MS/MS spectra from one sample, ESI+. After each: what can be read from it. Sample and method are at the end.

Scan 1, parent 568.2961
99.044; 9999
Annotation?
C25H46NO13+; most likely C25H42O13 as [M+NH4]+. No structure assigned. Estimated probability 0.86.
Annotated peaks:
- 99.044 C5H7O2+

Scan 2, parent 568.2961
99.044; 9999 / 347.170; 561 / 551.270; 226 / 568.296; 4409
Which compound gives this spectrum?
C25H46NO13+; most likely C25H42O13 as [M+NH4]+. No structure assigned. Estimated probability 0.86.
Annotated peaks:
- 568.296 precursor
- 347.170 C16H27O8+
- 99.044 C5H7O2+

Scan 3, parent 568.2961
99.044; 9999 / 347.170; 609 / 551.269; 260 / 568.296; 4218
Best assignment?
C25H46NO13+; most likely C25H42O13 as [M+NH4]+. No structure assigned. Estimated probability 0.86.
Annotated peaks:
- 568.296 precursor
- 347.170 C16H27O8+
- 99.044 C5H7O2+

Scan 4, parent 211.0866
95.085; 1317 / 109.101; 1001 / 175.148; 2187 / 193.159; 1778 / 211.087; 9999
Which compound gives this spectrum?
The ion is C13H11N2O+. A better scan would help confirm this.

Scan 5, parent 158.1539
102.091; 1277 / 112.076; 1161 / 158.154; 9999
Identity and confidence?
C9H20NO+; most likely C9H19NO as [M+H]+. No structure assigned. A better scan would help confirm this. Estimated probability 0.85.
Possible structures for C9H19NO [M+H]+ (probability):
- N,N-dibutylformamide, CCCCN(C=O)CCCC, p=0.10
- none of these, p=0.90
Annotated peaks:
- 158.154 precursor
- 102.091 C5H12NO+ loss of C4H8

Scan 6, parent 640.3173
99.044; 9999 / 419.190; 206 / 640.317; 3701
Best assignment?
C28H50NO15+; most likely C28H46O15 as [M+NH4]+. No structure assigned. Estimated probability 0.72.
Annotated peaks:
- 640.317 precursor
- 99.044 C5H7O2+

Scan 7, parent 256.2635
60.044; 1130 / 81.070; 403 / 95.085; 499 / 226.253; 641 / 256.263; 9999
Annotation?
C16H34NO+; most likely C16H33NO as [M+H]+. No structure assigned. Estimated probability 0.90.
Annotated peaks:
- 256.263 precursor
- 226.253 C15H32N+ loss of CH2O
- 95.085 C7H11+
- 81.070 C6H9+
- 60.044 C2H6NO+

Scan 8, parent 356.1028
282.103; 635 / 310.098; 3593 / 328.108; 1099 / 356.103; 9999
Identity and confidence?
Likely Pityriacitrin B, O=C(O)c1cc2c([nH]c3ccccc32)c(C(=O)c2c[nH]c3ccccc23)n1 (C21H13N3O3, [M+H]+). Estimated probability 0.74.
Possible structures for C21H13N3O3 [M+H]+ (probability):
- Pityriacitrin B, O=C(O)c1cc2c([nH]c3ccccc32)c(C(=O)c2c[nH]c3ccccc23)n1, p=0.74
- none of these, p=0.26
Annotated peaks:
- 356.103 precursor
- 328.108 C20H14N3O2+ loss of CO
- 310.098 C20H12N3O+ loss of CH2O2
- 282.103 C19H12N3+ loss of C2H2O3

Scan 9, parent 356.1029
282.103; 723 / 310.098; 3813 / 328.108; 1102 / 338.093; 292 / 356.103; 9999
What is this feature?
Likely Pityriacitrin B, O=C(O)c1cc2c([nH]c3ccccc32)c(C(=O)c2c[nH]c3ccccc23)n1 (C21H13N3O3, [M+H]+). Estimated probability 0.74.
Possible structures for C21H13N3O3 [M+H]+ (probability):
- Pityriacitrin B, O=C(O)c1cc2c([nH]c3ccccc32)c(C(=O)c2c[nH]c3ccccc23)n1, p=0.74
- none of these, p=0.26
Annotated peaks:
- 356.103 precursor
- 338.093 C21H12N3O2+ loss of H2O
- 328.108 C20H14N3O2+ loss of CO
- 310.098 C20H12N3O+ loss of CH2O2
- 282.103 C19H12N3+ loss of C2H2O3

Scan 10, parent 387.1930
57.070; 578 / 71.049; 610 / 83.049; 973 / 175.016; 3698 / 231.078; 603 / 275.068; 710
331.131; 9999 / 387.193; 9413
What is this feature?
Precursor loses C4H8 to 331.131. Candidate ion formulas, none certain: C19H32O6P+ (100% of fragment height); C24H28NaO3+ (100% of fragment height). Assuming C19H32O6P+: fragments: 331.131 C15H24O6P+, 275.068 C11H16O6P+, 231.078 C10H16O4P+, 175.016 C6H8O4P+, 83.049 C5H7O+, 71.049 C4H7O+, 57.070 C4H9+. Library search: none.

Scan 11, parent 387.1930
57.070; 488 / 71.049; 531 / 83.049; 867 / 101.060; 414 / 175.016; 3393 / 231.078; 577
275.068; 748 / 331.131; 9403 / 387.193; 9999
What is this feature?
Precursor loses C4H8 to 331.131. Candidate ion formulas, none certain: C19H32O6P+ (100% of fragment height); C24H28NaO3+ (100% of fragment height). Assuming C19H32O6P+: fragment formulas: 331.131 C15H24O6P+, 275.068 C11H16O6P+, 231.078 C10H16O4P+, 175.016 C6H8O4P+, 101.060 C5H9O2+, 83.049 C5H7O+, 71.049 C4H7O+, 57.070 C4H9+. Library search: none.

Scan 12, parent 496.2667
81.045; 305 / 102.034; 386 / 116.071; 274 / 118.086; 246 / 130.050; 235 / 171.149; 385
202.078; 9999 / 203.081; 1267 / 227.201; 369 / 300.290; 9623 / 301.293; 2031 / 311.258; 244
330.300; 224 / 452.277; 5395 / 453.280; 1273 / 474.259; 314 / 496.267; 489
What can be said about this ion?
Tentatively the lipid LPS 16:1 (C22H42NO9P, [M+H]+). A better scan would help confirm this. Estimated probability 0.54.
Annotated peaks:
- 496.267 precursor
- 452.277 C21H43NO7P+ loss of CO2
- 300.290 C18H38NO2+

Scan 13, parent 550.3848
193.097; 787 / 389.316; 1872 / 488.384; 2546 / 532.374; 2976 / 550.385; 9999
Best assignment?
C30H52N3O6+; most likely C30H51N3O6 as [M+H]+. No structure assigned. Estimated probability 0.74.
Possible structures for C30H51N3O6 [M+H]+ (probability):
- COCCCOc1cc(CC(CC(N)C(O)CC(C(=O)NCC2CCC(=O)N2)C(C)C)C(C)C)ccc1OC, p=0.33
- none of these, p=0.67
Annotated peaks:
- 550.385 precursor
- 532.374 C30H50N3O5+ loss of H2O
- 488.384 C29H50N3O3+ loss of CH2O3
- 389.316 C24H41N2O2+
- 193.097 C10H13N2O2+

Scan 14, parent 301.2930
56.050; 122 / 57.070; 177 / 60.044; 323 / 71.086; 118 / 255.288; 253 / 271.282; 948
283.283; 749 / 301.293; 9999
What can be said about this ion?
The ion is C18H38NO2+. What was isolated is the M+1 isotope of that ion.

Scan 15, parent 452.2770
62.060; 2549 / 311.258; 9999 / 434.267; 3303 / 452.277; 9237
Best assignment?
Likely the lipid LPE 16:1 (C21H42NO7P, [M+H]+). Estimated probability 0.82.
Annotated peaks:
- 452.277 precursor
- 434.267 C21H41NO6P+ loss of H2O
- 311.258 C19H35O3+
- 62.060 C2H8NO+

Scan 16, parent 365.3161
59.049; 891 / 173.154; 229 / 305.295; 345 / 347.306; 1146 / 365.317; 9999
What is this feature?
C22H41N2O2+; most likely C22H40N2O2 as [M+H]+. No structure assigned. Estimated probability 0.72.
Annotated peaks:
- 365.317 precursor
- 347.306 C22H39N2O+ loss of H2O
- 305.295 C20H37N2+ loss of C2H4O2
- 173.154 C10H21O2+
- 59.049 C3H7O+
